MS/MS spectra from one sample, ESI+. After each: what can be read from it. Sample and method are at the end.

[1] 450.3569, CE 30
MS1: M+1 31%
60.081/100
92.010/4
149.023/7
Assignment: Ion formula C27H48NO4+; adduct and structure open. A better scan would help confirm this. (p = 0.95). Eluted at 1125 s.
Fragment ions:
60.081 = C3H10N+
149.023 = C8H5O3+

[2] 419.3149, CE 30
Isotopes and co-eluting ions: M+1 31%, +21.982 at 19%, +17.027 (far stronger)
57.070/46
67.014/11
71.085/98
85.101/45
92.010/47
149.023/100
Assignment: Likely formula C26H42O4 ([M+H]+, ion C26H43O4+). (p = 0.96). Eluted at 1125 s.
Fragment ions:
57.070 = C4H9+
71.085 = C5H11+
85.101 = C6H13+
149.023 = C8H5O3+
Chance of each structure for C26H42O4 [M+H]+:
Diisononyl phthalate, CC(C)CCCCCCOC(=O)c1ccccc1C(=O)OCCCCCCC(C)C, p=30%
Bis(3,5,5-trimethylhexyl) phthalate, CC(CCOC(=O)c1ccccc1C(=O)OCCC(C)CC(C)(C)C)CC(C)(C)C, p=5%
bis(2,4-dimethylheptyl) benzene-1,2-dicarboxylate, CCCC(C)CC(C)COC(=O)c1ccccc1C(=O)OCC(C)CC(C)CCC, p=3%
none of these, p=62%

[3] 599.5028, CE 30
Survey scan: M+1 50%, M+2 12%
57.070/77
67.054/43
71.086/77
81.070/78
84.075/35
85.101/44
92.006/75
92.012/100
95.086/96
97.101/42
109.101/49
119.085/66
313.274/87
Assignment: Tentative composition C39H67O4+. (p = 0.60). Eluted at 1126 s.
Fragment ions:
57.070 = C4H9+
67.054 = C5H7+
71.086 = C5H11+
81.070 = C6H9+
85.101 = C6H13+
95.086 = C7H11+
97.101 = C7H13+
109.101 = C8H13+
119.085 = C9H11+
313.274 = C19H37O3+

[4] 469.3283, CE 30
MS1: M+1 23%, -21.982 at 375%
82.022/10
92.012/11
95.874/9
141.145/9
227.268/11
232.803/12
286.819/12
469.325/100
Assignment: Tentative composition C28H46NaO4+. Another ion of the same compound would help confirm this. Eluted at 1126 s.

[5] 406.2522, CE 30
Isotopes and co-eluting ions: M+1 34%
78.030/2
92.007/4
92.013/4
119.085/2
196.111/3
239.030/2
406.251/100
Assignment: Tentative composition C30H32N+. A better scan would help confirm this. Eluted at 1126 s.

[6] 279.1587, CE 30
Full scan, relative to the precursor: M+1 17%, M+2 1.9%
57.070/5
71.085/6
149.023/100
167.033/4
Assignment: Tentatively MEHP, CCCCC(CC)COC(=O)c1ccccc1C(=O)O (C16H22O4, [M+H]+). (p = 0.66). Eluted at 1129 s.
Fragment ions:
57.070 = C4H9+
71.085 = C5H11+
149.023 = C8H5O3+ (C8H18O lost)
Chance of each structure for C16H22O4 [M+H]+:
MEHP, CCCCC(CC)COC(=O)c1ccccc1C(=O)O, p=66%
Octyl hydrogen phthalate, CCCCCCCCOC(=O)c1ccccc1C(=O)O, p=4%
none of these, p=30%

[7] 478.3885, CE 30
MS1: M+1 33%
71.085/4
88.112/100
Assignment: Tentative composition C29H52NO4+. (p = 0.74). Eluted at 1129 s.
Fragment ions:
88.112 = C5H14N+

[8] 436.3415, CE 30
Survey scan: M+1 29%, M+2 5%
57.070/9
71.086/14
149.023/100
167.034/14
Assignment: Likely formula C26H42O4 ([M+NH4]+, ion C26H46NO4+). (p = 0.93). Eluted at 1129 s.
Fragment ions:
57.070 = C4H9+
71.086 = C5H11+
149.023 = C8H5O3+
167.034 = C8H7O4+
Chance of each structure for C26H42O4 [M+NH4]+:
Dinonyl phthalate, CCCCCCCCCOC(=O)c1ccccc1C(=O)OCCCCCCCCC, p=11%
Octyl decyl phthalate, CCCCCCCCCCOC(=O)c1ccccc1C(=O)OCCCCCCCC, p=5%
1-O-heptyl 2-O-undecyl benzene-1,2-dicarboxylate, CCCCCCCCCCCOC(=O)c1ccccc1C(=O)OCCCCCCC, p=4%
bis(2-ethylheptyl) benzene-1,2-dicarboxylate, CCCCCC(CC)COC(=O)c1ccccc1C(=O)OCC(CC)CCCCC, p=3%
none of these, p=77%

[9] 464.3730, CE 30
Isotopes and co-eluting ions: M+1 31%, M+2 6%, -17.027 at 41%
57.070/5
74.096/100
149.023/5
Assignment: Tentative composition C28H50NO4+. (p = 0.78). Eluted at 1130 s.
Fragment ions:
57.070 = C4H9+
74.096 = C4H12N+
149.023 = C8H5O3+

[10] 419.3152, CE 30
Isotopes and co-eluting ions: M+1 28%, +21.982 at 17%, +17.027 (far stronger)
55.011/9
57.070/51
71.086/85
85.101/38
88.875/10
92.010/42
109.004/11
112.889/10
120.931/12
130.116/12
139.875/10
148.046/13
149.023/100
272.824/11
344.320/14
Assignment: Likely formula C26H42O4 ([M+H]+, ion C26H43O4+). (p = 0.93). Eluted at 1132 s.
Fragment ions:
57.070 = C4H9+
71.086 = C5H11+
85.101 = C6H13+
149.023 = C8H5O3+
Chance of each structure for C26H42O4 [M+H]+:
Diisononyl phthalate, CC(C)CCCCCCOC(=O)c1ccccc1C(=O)OCCCCCCC(C)C, p=30%
Bis(3,5,5-trimethylhexyl) phthalate, CC(CCOC(=O)c1ccccc1C(=O)OCCC(C)CC(C)(C)C)CC(C)(C)C, p=5%
bis(2,4-dimethylheptyl) benzene-1,2-dicarboxylate, CCCC(C)CC(C)COC(=O)c1ccccc1C(=O)OCC(C)CC(C)CCC, p=3%
none of these, p=62%

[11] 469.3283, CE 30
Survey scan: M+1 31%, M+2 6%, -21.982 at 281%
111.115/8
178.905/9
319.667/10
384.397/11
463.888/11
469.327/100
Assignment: Tentative composition C28H46NaO4+. Another ion of the same compound would help confirm this. Eluted at 1132 s.

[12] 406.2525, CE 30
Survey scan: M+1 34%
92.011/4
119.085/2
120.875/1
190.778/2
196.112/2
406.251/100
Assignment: Tentative composition C30H32N+. Eluted at 1133 s.

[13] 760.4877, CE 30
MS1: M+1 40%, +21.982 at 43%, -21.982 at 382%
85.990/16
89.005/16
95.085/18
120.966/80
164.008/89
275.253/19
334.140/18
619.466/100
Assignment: Ion formula C41H72NNaO8P+; adduct and structure open. Eluted at 1133 s.

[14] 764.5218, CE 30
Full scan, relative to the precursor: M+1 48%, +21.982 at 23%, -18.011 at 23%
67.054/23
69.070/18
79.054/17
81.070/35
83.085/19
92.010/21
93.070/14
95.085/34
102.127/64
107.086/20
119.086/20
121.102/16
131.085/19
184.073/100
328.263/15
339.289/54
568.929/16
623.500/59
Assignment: Ion formula C43H75NO8P+; adduct and structure open. Class: Glycerophospholipids. A better scan would help confirm this. (p = 0.91). Eluted at 1134 s.
Fragment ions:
67.054 = C5H7+
69.070 = C5H9+
79.054 = C6H7+
81.070 = C6H9+
83.085 = C6H11+
93.070 = C7H9+
95.085 = C7H11+
102.127 = C6H16N+
107.086 = C8H11+
119.086 = C9H11+
121.102 = C9H13+
131.085 = C10H11+
184.073 = C5H15NO4P+
328.263 = C22H34NO+
339.289 = C21H39O3+

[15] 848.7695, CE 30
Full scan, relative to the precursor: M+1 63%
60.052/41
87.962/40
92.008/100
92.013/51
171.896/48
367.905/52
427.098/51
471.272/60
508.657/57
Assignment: Tentative composition C53H102NO6+. Some main peaks are unassigned, so the spectrum may be mixed. Eluted at 1134 s.

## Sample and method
Species: Mus musculus
Instrument: Thermo Q Exactive Orbitrap
Run details: material: differentiated adipocytes (cultured cells); genotype: wild type; dose: 100 uM; strain: 3T3-L1; treatment: branched-chain fatty acid mix (iso-FA 16:0, iso-FA 17:0, anteiso-FA 17:0); time: 96 h
Data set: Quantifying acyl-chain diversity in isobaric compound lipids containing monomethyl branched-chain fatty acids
